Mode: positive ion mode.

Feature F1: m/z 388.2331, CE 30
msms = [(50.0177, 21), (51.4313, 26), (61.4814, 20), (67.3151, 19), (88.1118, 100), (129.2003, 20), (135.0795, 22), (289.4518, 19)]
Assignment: Best ion formula, uncertain: C19H34NO7+. Another ion of the same compound would help confirm this. Much of the strong signal is not assigned to this ion. The spectrum may be mixed. Retention time: 2.0 min.

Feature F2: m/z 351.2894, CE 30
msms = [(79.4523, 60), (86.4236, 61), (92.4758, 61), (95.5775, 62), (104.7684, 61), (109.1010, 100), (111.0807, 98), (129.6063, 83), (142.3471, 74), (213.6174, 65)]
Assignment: Composition C22H39O3+; not identified further. A better scan would help confirm this. Much of the strong signal is not assigned to this ion. The spectrum may be mixed. Retention time: 2.0 min.

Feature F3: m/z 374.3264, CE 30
msms = [(53.9577, 8), (59.0605, 10), (88.1122, 15, "C5H14N+"), (99.0437, 10, "C5H7O2+"), (114.0925, 8), (123.1172, 13, "C9H15+"), (202.1096, 10), (255.2314, 100, "C16H31O2+"), (374.3268, 42, "C21H44NO4+ precursor")]
Assignment: Best ion formula, uncertain: C21H44NO4+. The spectrum may be mixed. Retention time: 2.0 min.

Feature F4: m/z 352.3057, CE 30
msms = [(56.9905, 43), (57.0697, 34, "C4H9+"), (74.0963, 72), (85.1014, 66, "C6H13+"), (89.0597, 98), (97.0651, 53, "C6H9O+"), (111.0801, 47, "C7H11O+"), (113.0597, 54, "C6H9O2+"), (133.0857, 70), (166.1555, 42), (195.1238, 100), (284.1568, 41)]
Assignment: Best ion formula, uncertain: C18H42NO5+. The spectrum may be mixed. Retention time: 2.0 min.

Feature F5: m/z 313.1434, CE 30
msms = [(91.0540, 100, "C7H7+"), (98.9844, 16), (149.0229, 61, "C8H5O3+"), (181.0834, 19), (240.0622, 13), (308.9581, 12)]
Assignment: [M+H]+ of C19H20O4; probably Benzyl butyl phthalate, CCCCOC(=O)c1ccccc1C(=O)OCc1ccccc1 or a near isomer. Likely class: Benzene and substituted derivatives. The spectrum may be mixed. Retention time: 2.0 min.
Chance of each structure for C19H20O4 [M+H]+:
0.78 Benzyl butyl phthalate, CCCCOC(=O)c1ccccc1C(=O)OCc1ccccc1
0.22 something else

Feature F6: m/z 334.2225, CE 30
msms = [(57.0333, 6, "C3H5O+"), (64.9931, 4), (69.0698, 4, "C5H9+"), (95.0855, 5, "C7H11+"), (97.0645, 20, "C6H9O+"), (99.0441, 6, "C5H7O2+"), (101.0596, 12, "C5H9O2+"), (109.0645, 7, "C7H9O+"), (111.0796, 6, "C7H11O+"), (113.0595, 12, "C6H9O2+"), (120.0573, 100, "C8H8O+•"), (123.1168, 23, "C9H15+"), (131.0706, 9, "C6H11O3+")]
Assignment: C16H32NO6+; most likely C16H28O6 as [M+NH4]+. No structure assigned. The spectrum may be mixed. Retention time: 2.0 min.

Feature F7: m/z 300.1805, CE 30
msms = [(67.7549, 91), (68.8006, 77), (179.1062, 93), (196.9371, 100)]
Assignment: Best ion formula, uncertain: C15H26NO5+. A better scan would help confirm this. Much of the strong signal is not assigned to this ion. The spectrum may be mixed. Retention time: 2.0 min.

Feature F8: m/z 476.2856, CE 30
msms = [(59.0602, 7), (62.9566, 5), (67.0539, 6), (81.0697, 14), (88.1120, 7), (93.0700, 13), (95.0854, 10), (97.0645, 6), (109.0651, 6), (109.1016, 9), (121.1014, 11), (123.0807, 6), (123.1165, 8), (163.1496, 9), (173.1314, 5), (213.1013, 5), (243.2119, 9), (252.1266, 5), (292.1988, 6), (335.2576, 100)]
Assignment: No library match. No formula scored well. By mass alone: 123.1165 C9H15+, 121.1014 C9H13+, 109.0651 C7H9O+, 97.0645 C6H9O+, 95.0854 C7H11+, 93.0700 C7H9+, 88.1120 C5H14N+, 81.0697 C6H9+, 67.0539 C5H7+, 59.0602 C2H7N2+. The spectrum may be mixed. Retention time: 2.0 min.

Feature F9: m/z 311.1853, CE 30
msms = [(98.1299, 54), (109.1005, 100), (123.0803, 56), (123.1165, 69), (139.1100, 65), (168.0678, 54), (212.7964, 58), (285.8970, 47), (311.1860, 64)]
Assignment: Best ion formula, uncertain: C17H27O5+. The call may need more than this one scan. The spectrum may be mixed. Retention time: 2.0 min.

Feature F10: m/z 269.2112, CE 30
msms = [(62.0600, 49), (69.0700, 45, "C5H9+"), (95.0853, 32, "C7H11+"), (109.1010, 100, "C8H13+"), (111.1165, 33, "C8H15+"), (123.0803, 25, "C8H11O+"), (123.1169, 78, "C9H15+"), (135.1163, 23, "C10H15+"), (137.1327, 53, "C10H17+"), (151.1482, 31, "C11H19+"), (165.0924, 25), (269.2087, 32, "C16H29O3+ precursor")]
Assignment: Best ion formula, uncertain: C16H29O3+. The spectrum may be mixed. Retention time: 2.0 min.

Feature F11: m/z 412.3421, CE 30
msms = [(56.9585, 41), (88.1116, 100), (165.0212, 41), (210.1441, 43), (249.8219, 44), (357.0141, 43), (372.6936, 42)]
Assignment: Best ion formula, uncertain: C24H46NO4+. Much of the strong signal is not assigned to this ion. The spectrum may be mixed. Retention time: 2.0 min.

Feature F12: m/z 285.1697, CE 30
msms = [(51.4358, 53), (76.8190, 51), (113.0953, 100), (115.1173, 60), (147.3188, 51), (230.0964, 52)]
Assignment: Composition C15H25O5+; not identified further. A better scan would help confirm this. Much of the strong signal is not assigned to this ion. The spectrum may be mixed. Retention time: 2.0 min.

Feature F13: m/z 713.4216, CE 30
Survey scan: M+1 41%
msms = [(84.0807, 11, "C5H10N+"), (123.1166, 26, "C9H15+"), (159.0650, 6, "C7H11O4+"), (166.1588, 9, "C11H20N+"), (202.1072, 5, "C9H16NO4+"), (216.1228, 100, "C10H18NO4+"), (242.1385, 5, "C12H20NO4+"), (285.1808, 11, "C14H25N2O4+"), (298.2011, 54, "C16H28NO4+"), (499.3011, 30, "C25H43N2O8+"), (713.4214, 52, "C36H61N2O12+ precursor")]
Assignment: Best ion formula, uncertain: C36H61N2O12+. Retention time: 2.0 min.

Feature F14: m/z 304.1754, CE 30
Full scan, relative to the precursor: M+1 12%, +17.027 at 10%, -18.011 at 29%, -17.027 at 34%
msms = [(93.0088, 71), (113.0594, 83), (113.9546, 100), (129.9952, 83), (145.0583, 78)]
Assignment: Best ion formula, uncertain: C14H26NO6+. A better scan would help confirm this. Much of the strong signal is not assigned to this ion. Retention time: 2.0 min.

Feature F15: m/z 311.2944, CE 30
msms = [(83.0858, 68, "C6H11+"), (97.1008, 69, "C7H13+"), (98.9840, 86), (109.1009, 100, "C8H13+"), (111.0795, 64, "C7H11O+"), (111.1168, 70, "C8H15+"), (121.1008, 87, "C9H13+"), (203.8467, 61)]
Assignment: A weak lead: FA 18:1 ethyl ester, C20H38O2, [M+H]+. The spectrum may be mixed. Retention time: 2.0 min.

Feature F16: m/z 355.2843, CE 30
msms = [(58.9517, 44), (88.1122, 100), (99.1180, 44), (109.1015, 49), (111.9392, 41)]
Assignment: Best ion formula, uncertain: C21H39O4+. A better scan would help confirm this. Much of the strong signal is not assigned to this ion. The spectrum may be mixed. Retention time: 2.0 min.

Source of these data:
MS platform: Thermo Orbitrap ID-X Tribrid
Study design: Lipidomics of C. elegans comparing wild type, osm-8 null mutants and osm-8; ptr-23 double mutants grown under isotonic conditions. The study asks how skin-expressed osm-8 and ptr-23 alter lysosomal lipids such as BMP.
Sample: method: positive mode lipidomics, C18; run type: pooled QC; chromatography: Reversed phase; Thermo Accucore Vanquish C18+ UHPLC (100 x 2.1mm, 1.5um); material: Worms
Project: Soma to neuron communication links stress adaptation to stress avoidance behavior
